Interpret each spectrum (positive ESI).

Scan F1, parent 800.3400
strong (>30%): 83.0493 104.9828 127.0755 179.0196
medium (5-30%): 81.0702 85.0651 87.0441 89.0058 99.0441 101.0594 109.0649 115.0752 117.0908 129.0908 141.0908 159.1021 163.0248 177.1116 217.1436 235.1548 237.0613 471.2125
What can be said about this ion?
Low-mass fragments fit 159.1021 C8H15O3+, 87.0441 C4H7O2+, 85.0651 C5H9O+, 81.0702 C6H9+. Formula: undetermined. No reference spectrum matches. It comes off at 4.4 min.

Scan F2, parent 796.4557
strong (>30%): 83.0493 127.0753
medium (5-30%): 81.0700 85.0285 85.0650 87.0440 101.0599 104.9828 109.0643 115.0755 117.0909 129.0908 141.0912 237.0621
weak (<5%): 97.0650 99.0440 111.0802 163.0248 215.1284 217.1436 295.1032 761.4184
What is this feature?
Low-mass fragments fit 87.0440 C4H7O2+, 85.0285 C4H5O2+, 81.0700 C6H9+. Formula: undetermined. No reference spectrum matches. It comes off at 4.6 min.

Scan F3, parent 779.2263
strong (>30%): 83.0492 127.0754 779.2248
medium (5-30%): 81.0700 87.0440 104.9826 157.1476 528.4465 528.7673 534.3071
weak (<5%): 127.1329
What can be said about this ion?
Low-mass fragments fit 87.0440 C4H7O2+, 81.0700 C6H9+. Formula: undetermined. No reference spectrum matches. It comes off at 4.6 min.

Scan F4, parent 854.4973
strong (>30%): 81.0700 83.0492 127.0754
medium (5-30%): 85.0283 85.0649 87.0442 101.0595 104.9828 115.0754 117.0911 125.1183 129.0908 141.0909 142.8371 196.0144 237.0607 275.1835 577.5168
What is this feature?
Low-mass fragments fit 87.0442 C4H7O2+, 85.0283 C4H5O2+, 81.0700 C6H9+. Formula: undetermined. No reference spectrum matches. It comes off at 4.8 min.

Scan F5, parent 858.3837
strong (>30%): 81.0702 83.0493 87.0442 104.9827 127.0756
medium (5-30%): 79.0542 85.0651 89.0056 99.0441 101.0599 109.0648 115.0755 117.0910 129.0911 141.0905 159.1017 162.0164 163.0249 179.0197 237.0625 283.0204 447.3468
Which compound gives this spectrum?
Low-mass fragments fit 87.0442 C4H7O2+, 85.0651 C5H9O+, 81.0702 C6H9+, 79.0542 C6H7+. Formula: undetermined. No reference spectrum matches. It comes off at 4.8 min.

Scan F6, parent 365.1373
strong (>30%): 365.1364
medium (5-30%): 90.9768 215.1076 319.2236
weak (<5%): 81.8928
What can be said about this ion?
Best ion formula, uncertain: C20H22NaO5+. This ion alone may not settle the call. It comes off at 5.2 min.

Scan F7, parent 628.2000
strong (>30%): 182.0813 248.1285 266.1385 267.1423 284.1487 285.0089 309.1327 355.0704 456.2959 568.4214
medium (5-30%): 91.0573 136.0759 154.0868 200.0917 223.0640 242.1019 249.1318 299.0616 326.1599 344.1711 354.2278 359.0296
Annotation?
Reads as siloxane background ion. A better scan would help confirm this. It comes off at 5.9 min.

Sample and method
MS platform: Q-Exactive
Run type: blank
Study: Corn Time Laps II
Repository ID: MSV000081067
